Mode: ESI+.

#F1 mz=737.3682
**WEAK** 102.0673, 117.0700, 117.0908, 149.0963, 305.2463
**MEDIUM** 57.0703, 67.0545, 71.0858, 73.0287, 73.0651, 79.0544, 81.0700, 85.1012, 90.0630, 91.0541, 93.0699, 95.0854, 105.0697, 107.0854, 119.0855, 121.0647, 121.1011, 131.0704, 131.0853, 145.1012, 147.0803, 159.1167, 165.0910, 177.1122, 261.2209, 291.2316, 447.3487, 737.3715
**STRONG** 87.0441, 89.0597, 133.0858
Small ions: 159.1167 C12H15+, 145.1012 C11H13+, 131.0853 C10H11+, 131.0704 C6H11O3+, 121.1011 C9H13+, 121.0647 C8H9O+, 119.0855 C9H11+, 107.0854 C8H11+, 105.0697 C8H9+, 95.0854 C7H11+, 93.0699 C7H9+, 91.0541 C7H7+, 89.0597 C4H9O2+, 87.0441 C4H7O2+, 85.1012 C6H13+, 81.0700 C6H9+, 79.0544 C6H7+, 73.0651 C4H9O+, 73.0287 C3H5O2+, 71.0858 C5H11+, 67.0545 C5H7+, 57.0703 C4H9+. Often a marker: 89.0597 (polyethylene glycol unit); isomers are possible. Ranked ion formulas (unconfirmed): C45H53O9+ (100% of fragment height). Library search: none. Retention time: 415 s.

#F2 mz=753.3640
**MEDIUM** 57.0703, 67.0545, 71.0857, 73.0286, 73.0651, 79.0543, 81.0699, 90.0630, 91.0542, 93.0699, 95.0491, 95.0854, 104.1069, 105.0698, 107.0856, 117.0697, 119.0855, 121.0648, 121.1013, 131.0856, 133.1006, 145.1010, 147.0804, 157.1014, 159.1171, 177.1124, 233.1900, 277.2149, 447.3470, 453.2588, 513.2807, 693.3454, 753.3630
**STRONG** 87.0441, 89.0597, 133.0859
Small ions: 159.1171 C12H15+, 157.1014 C12H13+, 145.1010 C11H13+, 131.0856 C10H11+, 121.1013 C9H13+, 121.0648 C8H9O+, 119.0855 C9H11+, 117.0697 C9H9+, 107.0856 C8H11+, 105.0698 C8H9+, 104.1069 C5H14NO+, 95.0854 C7H11+, 95.0491 C6H7O+, 93.0699 C7H9+, 91.0542 C7H7+, 89.0597 C4H9O2+, 87.0441 C4H7O2+, 81.0699 C6H9+, 79.0543 C6H7+, 73.0651 C4H9O+, 73.0286 C3H5O2+, 71.0857 C5H11+, 67.0545 C5H7+, 57.0703 C4H9+. Often a marker: 89.0597 (polyethylene glycol unit); isomers are possible. Ranked ion formulas (unconfirmed): C33H57N2O17+ (100% of fragment height); C45H53O10+ (100% of fragment height). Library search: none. Retention time: 375 s.

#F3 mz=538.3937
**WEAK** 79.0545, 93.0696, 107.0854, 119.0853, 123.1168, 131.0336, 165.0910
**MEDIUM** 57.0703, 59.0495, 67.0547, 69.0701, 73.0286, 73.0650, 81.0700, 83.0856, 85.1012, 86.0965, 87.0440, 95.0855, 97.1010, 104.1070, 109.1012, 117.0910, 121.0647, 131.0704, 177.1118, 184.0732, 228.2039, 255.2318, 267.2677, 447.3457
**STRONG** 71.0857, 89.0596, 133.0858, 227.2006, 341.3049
Ranked ion formulas (unconfirmed): C27H56NO9+ (93% of fragment height). Assuming C27H56NO9+: fragments: 341.3049 C21H41O3+, 267.2677 C18H35O+, 255.2318 C16H31O2+, 227.2006 C14H27O2+, 177.1118 C8H17O4+, 131.0704 C6H11O3+, 123.1168 C9H15+, 121.0647 C8H9O+, 117.0910 C6H13O2+, 109.1012 C8H13+, 97.1010 C7H13+, 95.0855 C7H11+, 93.0696 C7H9+, 89.0596 C4H9O2+, 87.0440 C4H7O2+, 85.1012 C6H13+, 83.0856 C6H11+, 81.0700 C6H9+, 79.0545 C6H7+, 73.0650 C4H9O+, 73.0286 C3H5O2+, 71.0857 C5H11+, 69.0701 C5H9+, 67.0547 C5H7+, 59.0495 C3H7O+, 57.0703 C4H9+. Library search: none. Retention time: 427 s.

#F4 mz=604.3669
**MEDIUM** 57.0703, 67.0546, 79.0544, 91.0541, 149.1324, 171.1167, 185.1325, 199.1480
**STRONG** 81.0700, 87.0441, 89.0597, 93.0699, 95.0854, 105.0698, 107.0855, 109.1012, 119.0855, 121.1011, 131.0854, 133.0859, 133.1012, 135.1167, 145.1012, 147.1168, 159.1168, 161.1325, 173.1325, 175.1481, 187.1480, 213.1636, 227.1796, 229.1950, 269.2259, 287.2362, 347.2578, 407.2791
Small ions: 173.1325 C13H17+, 171.1167 C13H15+, 161.1325 C12H17+, 159.1168 C12H15+, 149.1324 C11H17+, 147.1168 C11H15+, 145.1012 C11H13+, 135.1167 C10H15+, 131.0854 C10H11+, 121.1011 C9H13+, 119.0855 C9H11+, 109.1012 C8H13+, 107.0855 C8H11+, 105.0698 C8H9+, 95.0854 C7H11+, 93.0699 C7H9+, 91.0541 C7H7+, 89.0597 C4H9O2+, 87.0441 C4H7O2+, 81.0700 C6H9+, 79.0544 C6H7+, 67.0546 C5H7+, 57.0703 C4H9+. Often a marker: 91.0541 (benzyl or tropylium), 89.0597 (polyethylene glycol unit); isomers are possible. Ranked ion formulas (unconfirmed): C30H54NO11+ (100% of fragment height). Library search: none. Retention time: 372 s.

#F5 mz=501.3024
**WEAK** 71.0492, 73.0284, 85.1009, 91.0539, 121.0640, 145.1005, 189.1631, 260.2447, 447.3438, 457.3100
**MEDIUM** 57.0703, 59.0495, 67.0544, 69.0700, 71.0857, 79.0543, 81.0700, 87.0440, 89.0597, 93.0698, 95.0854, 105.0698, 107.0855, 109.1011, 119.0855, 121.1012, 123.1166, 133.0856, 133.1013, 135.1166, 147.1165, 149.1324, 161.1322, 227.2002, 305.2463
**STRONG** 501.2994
Small ions: 161.1322 C12H17+, 149.1324 C11H17+, 147.1165 C11H15+, 145.1005 C11H13+, 135.1166 C10H15+, 123.1166 C9H15+, 121.1012 C9H13+, 119.0855 C9H11+, 109.1011 C8H13+, 107.0855 C8H11+, 105.0698 C8H9+, 95.0854 C7H11+, 93.0698 C7H9+, 91.0539 C7H7+, 89.0597 C4H9O2+, 87.0440 C4H7O2+, 85.1009 C6H13+, 81.0700 C6H9+, 79.0543 C6H7+, 73.0284 C3H5O2+, 71.0857 C5H11+, 71.0492 C4H7O+, 69.0700 C5H9+, 67.0544 C5H7+, 59.0495 C3H7O+, 57.0703 C4H9+. Often a marker: 91.0539 (benzyl or tropylium), 89.0597 (polyethylene glycol unit); isomers are possible. No formula scored well. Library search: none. Retention time: 429 s.

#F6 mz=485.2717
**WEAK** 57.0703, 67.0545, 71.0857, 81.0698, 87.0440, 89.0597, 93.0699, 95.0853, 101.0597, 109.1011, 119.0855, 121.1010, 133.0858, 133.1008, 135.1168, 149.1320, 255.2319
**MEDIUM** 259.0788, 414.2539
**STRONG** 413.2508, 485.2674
Small ions: 101.0597 C5H9O2+, 89.0597 C4H9O2+. Ranked ion formulas (unconfirmed): C29H41O4S+ (100% of fragment height); C23H42NaO9+ (94% of fragment height). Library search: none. Retention time: 428 s.

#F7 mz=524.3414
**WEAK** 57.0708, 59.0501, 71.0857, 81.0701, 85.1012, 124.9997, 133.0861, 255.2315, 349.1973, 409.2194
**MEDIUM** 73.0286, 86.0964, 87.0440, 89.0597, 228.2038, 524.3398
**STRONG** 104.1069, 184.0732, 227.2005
Small ions: 104.1069 C5H14NO+, 89.0597 C4H9O2+, 87.0440 C4H7O2+, 86.0964 C5H12N+, 73.0286 C3H5O2+. Often a marker: 104.1069 (choline); isomers are possible. No formula scored well. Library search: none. Retention time: 427 s.

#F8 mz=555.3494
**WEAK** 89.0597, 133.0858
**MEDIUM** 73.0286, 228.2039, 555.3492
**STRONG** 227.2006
Best ion formula, uncertain: C28H52NaO9+. Another ion of the same compound would help confirm this. Retention time: 425 s.
Assigned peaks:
m/z 73.0286 C3H5O2+
m/z 89.0597 C4H9O2+
m/z 227.2006 C14H27O2+
m/z 555.3492 precursor

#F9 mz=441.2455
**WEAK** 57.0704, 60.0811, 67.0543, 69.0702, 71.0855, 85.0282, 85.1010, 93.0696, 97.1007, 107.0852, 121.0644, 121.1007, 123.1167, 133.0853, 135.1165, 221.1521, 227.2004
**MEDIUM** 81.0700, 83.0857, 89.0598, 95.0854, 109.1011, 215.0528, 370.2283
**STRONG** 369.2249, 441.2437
Small ions: 109.1011 C8H13+, 95.0854 C7H11+, 89.0598 C4H9O2+, 83.0857 C6H11+, 81.0700 C6H9+, 69.0702 C5H9+. Ranked ion formulas (unconfirmed): C27H37O3S+ (96% of fragment height); C21H38NaO8+ (90% of fragment height). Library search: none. Retention time: 430 s.

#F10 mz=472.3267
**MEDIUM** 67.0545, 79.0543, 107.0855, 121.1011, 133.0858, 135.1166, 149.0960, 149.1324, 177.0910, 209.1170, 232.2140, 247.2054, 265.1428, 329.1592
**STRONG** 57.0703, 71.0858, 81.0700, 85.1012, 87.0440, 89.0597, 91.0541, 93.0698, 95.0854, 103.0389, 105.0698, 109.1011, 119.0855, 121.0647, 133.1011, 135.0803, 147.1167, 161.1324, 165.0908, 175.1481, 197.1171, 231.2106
Best ion formula, uncertain: C25H46NO7+. Retention time: 405 s.
Assigned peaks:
m/z 57.0703 C4H9+
m/z 67.0545 C5H7+
m/z 71.0858 C5H11+
m/z 79.0543 C6H7+
m/z 81.0700 C6H9+
m/z 85.1012 C6H13+
m/z 87.0440 C4H7O2+
m/z 91.0541 C7H7+
m/z 93.0698 C7H9+
m/z 95.0854 C7H11+
m/z 103.0389 C4H7O3+
m/z 105.0698 C8H9+
m/z 107.0855 C8H11+
m/z 109.1011 C8H13+
m/z 119.0855 C9H11+
m/z 121.0647 C8H9O+
m/z 121.1011 C9H13+
m/z 135.0803 C9H11O+
m/z 135.1166 C10H15+
m/z 147.1167 C11H15+
m/z 149.0960 C10H13O+
m/z 149.1324 C11H17+
m/z 161.1324 C12H17+
m/z 165.0908 C10H13O2+
m/z 175.1481 C13H19+
m/z 177.0910 C11H13O2+
m/z 197.1171 C11H17O3+
m/z 209.1170 C12H17O3+
m/z 231.2106 C17H27+
m/z 247.2054 C17H27O+
m/z 329.1592 C16H25O7+ (C9H21N lost)
Candidates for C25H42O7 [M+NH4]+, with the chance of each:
CCCCCCCCCc1ccc(OCCOCCOCCOCCOCC(=O)O)cc1, p=0.22
none of these, p=0.78

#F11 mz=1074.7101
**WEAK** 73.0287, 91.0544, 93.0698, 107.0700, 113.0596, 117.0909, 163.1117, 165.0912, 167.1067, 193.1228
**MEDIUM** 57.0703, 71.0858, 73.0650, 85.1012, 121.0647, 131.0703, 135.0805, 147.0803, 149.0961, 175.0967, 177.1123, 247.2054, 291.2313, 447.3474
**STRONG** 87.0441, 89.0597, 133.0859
Small ions: 149.0961 C10H13O+, 135.0805 C9H11O+, 131.0703 C6H11O3+, 121.0647 C8H9O+, 89.0597 C4H9O2+, 87.0441 C4H7O2+, 85.1012 C6H13+, 73.0650 C4H9O+, 71.0858 C5H11+, 57.0703 C4H9+. Often a marker: 89.0597 (polyethylene glycol unit); isomers are possible. No formula scored well. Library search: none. Retention time: 395 s.

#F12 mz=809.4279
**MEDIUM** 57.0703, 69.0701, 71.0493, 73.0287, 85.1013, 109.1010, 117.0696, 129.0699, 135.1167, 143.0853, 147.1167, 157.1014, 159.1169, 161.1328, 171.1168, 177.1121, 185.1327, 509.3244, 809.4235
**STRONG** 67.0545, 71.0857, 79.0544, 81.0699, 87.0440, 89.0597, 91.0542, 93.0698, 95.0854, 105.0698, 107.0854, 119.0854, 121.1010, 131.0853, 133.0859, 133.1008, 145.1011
Small ions: 171.1168 C13H15+, 161.1328 C12H17+, 159.1169 C12H15+, 157.1014 C12H13+, 147.1167 C11H15+, 145.1011 C11H13+, 143.0853 C11H11+, 135.1167 C10H15+, 131.0853 C10H11+, 129.0699 C10H9+, 121.1010 C9H13+, 119.0854 C9H11+, 117.0696 C9H9+, 109.1010 C8H13+, 107.0854 C8H11+, 105.0698 C8H9+, 95.0854 C7H11+, 93.0698 C7H9+, 91.0542 C7H7+, 89.0597 C4H9O2+, 87.0440 C4H7O2+, 85.1013 C6H13+, 81.0699 C6H9+, 79.0544 C6H7+, 73.0287 C3H5O2+, 71.0857 C5H11+, 71.0493 C4H7O+, 69.0701 C5H9+, 67.0545 C5H7+, 57.0703 C4H9+. Often a marker: 91.0542 (benzyl or tropylium), 89.0597 (polyethylene glycol unit); isomers are possible. No formula scored well. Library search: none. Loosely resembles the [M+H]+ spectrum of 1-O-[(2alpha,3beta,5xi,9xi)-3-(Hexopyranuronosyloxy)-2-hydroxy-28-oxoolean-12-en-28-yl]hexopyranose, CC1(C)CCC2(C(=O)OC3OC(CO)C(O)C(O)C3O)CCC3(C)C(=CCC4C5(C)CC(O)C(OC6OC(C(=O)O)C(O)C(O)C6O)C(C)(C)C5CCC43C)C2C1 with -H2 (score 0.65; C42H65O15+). Retention time: 416 s.

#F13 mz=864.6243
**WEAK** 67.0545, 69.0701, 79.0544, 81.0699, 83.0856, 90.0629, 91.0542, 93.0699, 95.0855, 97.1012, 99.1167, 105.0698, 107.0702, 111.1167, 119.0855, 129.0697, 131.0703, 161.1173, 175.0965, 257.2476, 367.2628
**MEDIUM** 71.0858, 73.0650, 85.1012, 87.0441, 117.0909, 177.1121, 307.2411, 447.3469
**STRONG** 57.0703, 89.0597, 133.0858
Ion C42H90NO16+, likely [M+NH4]+ of C42H86O16; structure open. Retention time: 407 s.
Assigned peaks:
m/z 57.0703 C4H9+
m/z 71.0858 C5H11+
m/z 73.0650 C4H9O+
m/z 85.1012 C6H13+
m/z 87.0441 C4H7O2+
m/z 89.0597 C4H9O2+
m/z 117.0909 C6H13O2+
m/z 177.1121 C8H17O4+
m/z 307.2411 C23H31+
m/z 447.3469 C28H47O4+
Candidates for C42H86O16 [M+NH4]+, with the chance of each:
CCCCCCCCCCCCOCCOCCOCCOCCOCCOCCOCCOCCOCCOCCOCCOCCOCCOCCOCCO, p=0.30
none of these, p=0.70

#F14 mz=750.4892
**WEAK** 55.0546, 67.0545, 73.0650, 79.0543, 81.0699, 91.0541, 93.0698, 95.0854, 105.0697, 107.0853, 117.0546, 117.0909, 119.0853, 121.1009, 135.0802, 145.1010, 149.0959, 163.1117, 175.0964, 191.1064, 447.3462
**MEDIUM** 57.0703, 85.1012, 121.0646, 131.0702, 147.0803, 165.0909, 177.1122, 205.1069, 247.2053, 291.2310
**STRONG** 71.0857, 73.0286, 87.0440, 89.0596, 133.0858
Small ions: 131.0702 C6H11O3+, 121.0646 C8H9O+, 89.0596 C4H9O2+, 87.0440 C4H7O2+, 85.1012 C6H13+, 73.0286 C3H5O2+, 71.0857 C5H11+, 57.0703 C4H9+. Often a marker: 89.0596 (polyethylene glycol unit); isomers are possible. Ranked ion formulas (unconfirmed): C38H73NO11P+ (100% of fragment height). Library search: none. Retention time: 423 s.

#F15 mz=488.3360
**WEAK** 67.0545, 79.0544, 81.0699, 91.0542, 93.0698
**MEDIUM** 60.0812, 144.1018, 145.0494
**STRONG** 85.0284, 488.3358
A weak lead: CAR 22:6;O, C29H45NO5, [M+H]+. Retention time: 392 s.
Assigned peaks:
m/z 60.0812 C3H10N+
m/z 85.0284 C4H5O2+
m/z 144.1018 C7H14NO2+
m/z 145.0494 C6H9O4+
m/z 488.3358 precursor

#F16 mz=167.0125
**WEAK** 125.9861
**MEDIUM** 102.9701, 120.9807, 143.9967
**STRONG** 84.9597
Reads as calcium adduct ion (CaC5H7N2O2+). Retention time: 378 s.

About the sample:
Organism or sample type: Homo sapiens
Instrument: Q Exactive
Study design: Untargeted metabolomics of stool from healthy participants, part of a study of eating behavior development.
Material: stool
Clinical group: healthy
Extract: ethanol-water (9:1)
Method: C18 RP-UHPLC, Q Exactive, positive mode
Data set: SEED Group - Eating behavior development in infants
